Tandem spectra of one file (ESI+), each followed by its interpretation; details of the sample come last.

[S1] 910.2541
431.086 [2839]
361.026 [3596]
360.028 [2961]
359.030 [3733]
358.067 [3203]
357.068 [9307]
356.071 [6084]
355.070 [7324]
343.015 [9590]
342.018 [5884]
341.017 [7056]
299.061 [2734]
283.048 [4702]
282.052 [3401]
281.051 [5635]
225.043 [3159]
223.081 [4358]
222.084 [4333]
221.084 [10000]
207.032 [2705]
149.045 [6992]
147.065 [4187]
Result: By mass alone: 149.045 C5H9O5+, 147.065 C6H11O4+. Formula: undetermined. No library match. It comes off at 1439 s.

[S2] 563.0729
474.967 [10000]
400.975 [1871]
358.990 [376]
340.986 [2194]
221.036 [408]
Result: Likely siloxane background ion. This scan alone may not settle the call. (p = 0.93). It comes off at 1035 s.

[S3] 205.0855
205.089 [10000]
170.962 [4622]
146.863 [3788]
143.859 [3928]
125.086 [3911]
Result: Ion formula probably C12H13O3+. It comes off at 1182 s.

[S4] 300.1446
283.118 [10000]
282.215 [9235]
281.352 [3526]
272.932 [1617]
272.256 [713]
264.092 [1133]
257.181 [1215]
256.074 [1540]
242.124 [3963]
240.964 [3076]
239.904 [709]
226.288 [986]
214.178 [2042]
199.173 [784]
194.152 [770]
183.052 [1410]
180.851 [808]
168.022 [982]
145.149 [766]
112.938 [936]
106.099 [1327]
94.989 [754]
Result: Ion formula probably C15H18N5O2+. It comes off at 56 s.

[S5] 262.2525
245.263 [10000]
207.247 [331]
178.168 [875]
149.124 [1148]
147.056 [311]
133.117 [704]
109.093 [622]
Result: Ion formula C18H32N+; adduct and structure open. This ion alone may not settle the call. Some main peaks are unassigned, so the spectrum may be mixed. It comes off at 496 s.

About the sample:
Source: Homo sapiens
Preparation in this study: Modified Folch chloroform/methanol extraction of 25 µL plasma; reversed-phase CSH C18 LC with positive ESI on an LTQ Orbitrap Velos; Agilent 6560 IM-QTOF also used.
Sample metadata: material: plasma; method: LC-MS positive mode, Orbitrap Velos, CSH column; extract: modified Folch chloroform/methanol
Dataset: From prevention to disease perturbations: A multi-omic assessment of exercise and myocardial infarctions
